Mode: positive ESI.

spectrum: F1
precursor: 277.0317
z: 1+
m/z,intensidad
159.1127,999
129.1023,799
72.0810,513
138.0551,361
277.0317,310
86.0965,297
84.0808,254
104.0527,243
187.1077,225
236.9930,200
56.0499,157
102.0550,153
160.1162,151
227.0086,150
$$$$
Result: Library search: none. Formula: undetermined. Low-mass fragments fit 102.0550 C4H8NO2+, 72.0810 C4H10N+, 56.0499 C3H6N+. Retention 0.3 min.

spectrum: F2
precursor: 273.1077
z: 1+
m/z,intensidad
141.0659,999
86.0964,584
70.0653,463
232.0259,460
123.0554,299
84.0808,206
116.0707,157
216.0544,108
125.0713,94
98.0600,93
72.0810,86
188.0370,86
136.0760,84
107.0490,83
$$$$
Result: Ion formula probably C11H17N2O6+. Another ion of the same compound would help confirm this. Retention 0.3 min.
Peak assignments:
  70.0653: C4H8N+
  72.0810: C4H10N+
  84.0808: C5H10N+
  86.0964: C5H12N+
  98.0600: C5H8NO+
  107.0490: C7H7O+
  116.0707: C5H10NO2+
  123.0554: C6H7N2O+
  125.0713: C6H9N2O+
  136.0760: C8H10NO+
  141.0659: C6H9N2O2+

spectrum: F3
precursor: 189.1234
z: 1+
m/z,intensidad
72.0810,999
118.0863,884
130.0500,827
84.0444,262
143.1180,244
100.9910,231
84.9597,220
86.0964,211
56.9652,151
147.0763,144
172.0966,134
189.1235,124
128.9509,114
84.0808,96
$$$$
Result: C8H17N2O3+; most likely C8H16N2O3 as [M+H]+. No structure assigned. Retention 0.4 min.
Peak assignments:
  72.0810: C4H10N+
  84.0444: C4H6NO+
  84.0808: C5H10N+
  86.0964: C5H12N+
  118.0863: C5H12NO2+ loss of C3H5NO
  130.0500: C5H8NO3+ loss of C3H9N
  143.1180: C7H15N2O+ loss of CH2O2
  147.0763: C5H11N2O3+ loss of C3H6
  172.0966: C8H14NO3+ loss of NH3
  189.1235: C8H17N2O3+ (precursor)

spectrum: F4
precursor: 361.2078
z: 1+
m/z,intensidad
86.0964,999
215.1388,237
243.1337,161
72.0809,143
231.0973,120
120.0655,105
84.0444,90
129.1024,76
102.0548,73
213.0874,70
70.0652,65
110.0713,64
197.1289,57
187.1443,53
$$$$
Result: [M+H]+ of C15H28N4O6; a weak lead is Leu-Gln-Thr, CC(C)CC(N)C(=O)NC(CCC(N)=O)C(=O)NC(C(=O)O)C(C)O or something close to it. Retention 0.5 min.
Peak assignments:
  70.0652: C4H8N+
  72.0809: C4H10N+
  84.0444: C4H6NO+
  86.0964: C5H12N+
  102.0548: C4H8NO2+
  110.0713: C5H8N3+
  120.0655: C4H10NO3+
  129.1024: C6H13N2O+
  187.1443: C9H19N2O2+
  197.1289: C10H17N2O2+
  213.0874: C9H13N2O4+
  215.1388: C10H19N2O3+
  231.0973: C9H15N2O5+
  243.1337: C11H19N2O4+
Structure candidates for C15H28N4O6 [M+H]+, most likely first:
  Leu-Gln-Thr, CC(C)CC(N)C(=O)NC(CCC(N)=O)C(=O)NC(C(=O)O)C(C)O, p=32%
  Leu-Thr-Gln, CC(C)CC(N)C(=O)NC(C(=O)NC(CCC(N)=O)C(=O)O)C(C)O, p=5%
  Ile-Gln-Thr, CCC(C)C(N)C(=O)NC(CCC(N)=O)C(=O)NC(C(=O)O)C(C)O, p=5%
  something else, p=58%

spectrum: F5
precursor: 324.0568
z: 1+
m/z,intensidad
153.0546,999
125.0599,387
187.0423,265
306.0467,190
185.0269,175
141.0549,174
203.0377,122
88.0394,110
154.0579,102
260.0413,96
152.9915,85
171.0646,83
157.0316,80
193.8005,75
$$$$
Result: C11H18NO6S2+; most likely C11H17NO6S2 as [M+H]+. No structure assigned. Class: Carboxylic acids and derivatives. Retention 1.5 min.
Peak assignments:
  88.0394: C3H6NO2+
  125.0599: C7H9O2+
  141.0549: C7H9O3+
  153.0546: C8H9O3+
  157.0316: C7H9O2S+
  171.0646: C8H11O4+
  185.0269: C8H9O3S+
  187.0423: C8H11O3S+
  203.0377: C8H11O4S+
  260.0413: C10H14NO3S2+ loss of CH2O2 + H2O
  306.0467: C11H16NO5S2+ loss of H2O
Structure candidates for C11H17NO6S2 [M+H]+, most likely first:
  NC(CSSCC(CC(=O)CCC=O)C(=O)O)C(=O)O (in silico), p=18%
  something else, p=82%

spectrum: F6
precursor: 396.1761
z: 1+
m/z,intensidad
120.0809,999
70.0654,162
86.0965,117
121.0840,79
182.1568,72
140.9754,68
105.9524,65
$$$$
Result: [M+H]+ of C18H25N3O7; a weak lead is Phe-Glu-Thr, CC(O)C(NC(=O)C(CCC(=O)O)NC(=O)C(N)Cc1ccccc1)C(=O)O or something close to it. Retention 2.4 min.
Peak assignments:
  70.0654: C4H8N+
  86.0965: C5H12N+
  120.0809: C8H10N+

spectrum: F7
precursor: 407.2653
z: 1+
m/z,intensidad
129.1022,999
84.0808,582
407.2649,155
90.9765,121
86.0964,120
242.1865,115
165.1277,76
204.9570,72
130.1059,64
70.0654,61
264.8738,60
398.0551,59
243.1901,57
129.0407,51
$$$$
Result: [M+H]+ of C21H34N4O4; a weak lead is Ile-Lys-Phe, CCC(C)C(N)C(=O)NC(CCCCN)C(=O)NC(Cc1ccccc1)C(=O)O or something close to it. Class: Polypeptides. Retention 2.4 min.
Peak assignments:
  70.0654: C4H8N+
  84.0808: C5H10N+
  86.0964: C5H12N+
  129.1022: C6H13N2O+
  165.1277: C11H17O+
  242.1865: C12H24N3O2+
  407.2649: C21H35N4O4+ (precursor)
Structure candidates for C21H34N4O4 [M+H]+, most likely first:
  Ile-Lys-Phe, CCC(C)C(N)C(=O)NC(CCCCN)C(=O)NC(Cc1ccccc1)C(=O)O, p=57%
  something else, p=43%

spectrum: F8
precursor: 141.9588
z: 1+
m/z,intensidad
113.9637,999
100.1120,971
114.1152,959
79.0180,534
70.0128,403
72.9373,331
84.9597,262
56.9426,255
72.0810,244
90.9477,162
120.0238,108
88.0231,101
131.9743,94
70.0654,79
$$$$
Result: Reads as inorganic or metal-containing ion. A better scan would help confirm this. Retention 3.0 min.

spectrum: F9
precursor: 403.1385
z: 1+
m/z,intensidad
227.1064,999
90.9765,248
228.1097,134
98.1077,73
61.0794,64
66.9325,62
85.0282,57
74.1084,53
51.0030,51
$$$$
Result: Ion formula probably C21H23O8+. Retention 3.9 min.
Peak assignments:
  85.0282: C4H5O2+
  227.1064: C15H15O2+

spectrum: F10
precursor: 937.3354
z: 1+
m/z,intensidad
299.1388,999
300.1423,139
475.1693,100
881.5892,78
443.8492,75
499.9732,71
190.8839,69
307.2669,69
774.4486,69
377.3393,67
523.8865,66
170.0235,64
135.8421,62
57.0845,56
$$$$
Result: [M+H]+ of C45H52N4O18; a weak lead is Bilirubin diglucuronide, C=CC1=C(C)C(=Cc2[nH]c(Cc3[nH]c(C=C4NC(=O)C(C)=C4C=C)c(C)c3CCC(=O)OC3OC(C(=O)O)C(O)C(O)C3O)c(CCC(=O)OC3OC(C(=O)O)C(O)C(O)C3O)c2C)NC1=O or something close to it. Retention 3.9 min.
Peak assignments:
  299.1388: C17H19N2O3+
  475.1693: C35H23O2+
Structure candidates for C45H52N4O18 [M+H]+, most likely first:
  Bilirubin diglucuronide, C=CC1=C(C)C(=Cc2[nH]c(Cc3[nH]c(C=C4NC(=O)C(C)=C4C=C)c(C)c3CCC(=O)OC3OC(C(=O)O)C(O)C(O)C3O)c(CCC(=O)OC3OC(C(=O)O)C(O)C(O)C3O)c2C)NC1=O, p=36%
  something else, p=64%

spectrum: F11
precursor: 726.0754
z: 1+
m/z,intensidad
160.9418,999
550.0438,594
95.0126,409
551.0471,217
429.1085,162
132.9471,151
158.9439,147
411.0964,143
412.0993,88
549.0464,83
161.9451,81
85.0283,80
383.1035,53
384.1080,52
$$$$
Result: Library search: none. Formula: undetermined. Neutral losses: C6H8O6 to 550.0438. Low-mass fragments fit 95.0126 C5H3O2+, 85.0283 C4H5O2+. Retention 4.0 min.

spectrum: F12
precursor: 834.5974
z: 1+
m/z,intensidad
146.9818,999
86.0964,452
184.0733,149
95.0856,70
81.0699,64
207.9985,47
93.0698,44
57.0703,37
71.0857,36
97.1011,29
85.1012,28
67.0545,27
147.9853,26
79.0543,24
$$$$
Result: Ion formula probably C46H86NNaO8P+. Class: Glycerophospholipids. Retention 6.6 min.
Peak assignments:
  81.0699: C6H9+
  86.0964: C5H12N+
  93.0698: C7H9+
  95.0856: C7H11+
  146.9818: C2H5NaO4P+
  207.9985: C3H8NNaO6P+

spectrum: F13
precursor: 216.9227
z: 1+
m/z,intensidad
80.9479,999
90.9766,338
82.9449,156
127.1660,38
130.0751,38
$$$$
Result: Likely salt cluster ion: C2O2ClF3Na3+. Retention 6.8 min.

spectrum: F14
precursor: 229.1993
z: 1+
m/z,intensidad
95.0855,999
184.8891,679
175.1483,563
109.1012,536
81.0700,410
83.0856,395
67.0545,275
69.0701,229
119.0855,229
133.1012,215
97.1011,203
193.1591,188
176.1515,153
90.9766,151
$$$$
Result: C13H26NO2+; most likely C13H25NO2 as [M+H]+. No structure assigned. The selected precursor is its M+1 isotope peak. Retention 6.9 min.

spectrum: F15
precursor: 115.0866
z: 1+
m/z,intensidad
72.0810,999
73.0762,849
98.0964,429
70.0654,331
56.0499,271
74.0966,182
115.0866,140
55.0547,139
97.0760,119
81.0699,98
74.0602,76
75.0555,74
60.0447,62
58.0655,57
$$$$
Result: C5H11N2O+; most likely C5H10N2O as [M+H]+. No structure assigned. Retention 7.0 min.
Peak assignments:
  55.0547: C4H7+ loss of CH4N2O
  56.0499: C3H6N+ loss of C2H5NO
  58.0655: C3H8N+ loss of C2H3NO
  60.0447: C2H6NO+ loss of C3H5N
  70.0654: C4H8N+ loss of CH3NO
  72.0810: C4H10N+ loss of HNCO
  73.0762: C3H9N2+ loss of C2H2O
  74.0602: C3H8NO+ loss of C2H3N
  75.0555: C2H7N2O+ loss of C3H4
  97.0760: C5H9N2+ loss of H2O
  115.0866: C5H11N2O+ (precursor)

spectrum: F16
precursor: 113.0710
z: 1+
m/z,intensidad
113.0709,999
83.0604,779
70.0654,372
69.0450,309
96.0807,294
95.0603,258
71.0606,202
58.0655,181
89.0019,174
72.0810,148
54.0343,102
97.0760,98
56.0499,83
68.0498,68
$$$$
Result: C5H9N2O+; most likely C5H8N2O as [M+H]+. No structure assigned. Retention 7.1 min.
Peak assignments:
  54.0343: C3H4N+ loss of C2H5NO
  56.0499: C3H6N+ loss of C2H3NO
  58.0655: C3H8N+ loss of C2HNO
  68.0498: C4H6N+ loss of CH3NO
  69.0450: C3H5N2+ loss of C2H4O
  70.0654: C4H8N+ loss of HNCO
  71.0606: C3H7N2+ loss of C2H2O
  83.0604: C4H7N2+ loss of CH2O
  95.0603: C5H7N2+ loss of H2O
  113.0709: C5H9N2O+ (precursor)

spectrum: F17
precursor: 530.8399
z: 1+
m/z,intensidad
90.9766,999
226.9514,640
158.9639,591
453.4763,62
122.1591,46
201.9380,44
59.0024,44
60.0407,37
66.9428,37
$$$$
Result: Likely salt cluster ion: C5H9O12Cl2Na7K+. Retention 8.3 min.

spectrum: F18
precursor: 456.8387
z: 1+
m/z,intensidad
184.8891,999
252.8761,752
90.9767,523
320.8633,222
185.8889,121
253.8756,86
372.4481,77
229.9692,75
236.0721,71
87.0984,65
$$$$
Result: Reads as inorganic or metal-containing ion. Retention 8.3 min.

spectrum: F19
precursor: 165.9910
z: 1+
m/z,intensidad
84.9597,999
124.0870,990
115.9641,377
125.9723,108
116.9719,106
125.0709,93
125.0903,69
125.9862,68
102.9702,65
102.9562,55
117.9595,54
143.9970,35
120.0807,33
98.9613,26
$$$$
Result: Reads as inorganic or metal-containing ion. A better scan would help confirm this. Retention 8.3 min.

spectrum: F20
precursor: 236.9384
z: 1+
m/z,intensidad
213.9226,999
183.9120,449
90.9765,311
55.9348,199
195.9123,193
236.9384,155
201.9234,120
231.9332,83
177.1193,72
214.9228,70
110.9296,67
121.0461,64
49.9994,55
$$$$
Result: Reads as inorganic or metal-containing ion. Retention 9.1 min.

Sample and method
Species: Mus sp.
Mass spectrometer: Q Exactive
Preparation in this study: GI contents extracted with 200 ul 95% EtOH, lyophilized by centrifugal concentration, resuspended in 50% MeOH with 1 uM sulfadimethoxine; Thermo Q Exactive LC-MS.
Material: small intestine lumen contents
Project: Mice GI lumen contents
Repository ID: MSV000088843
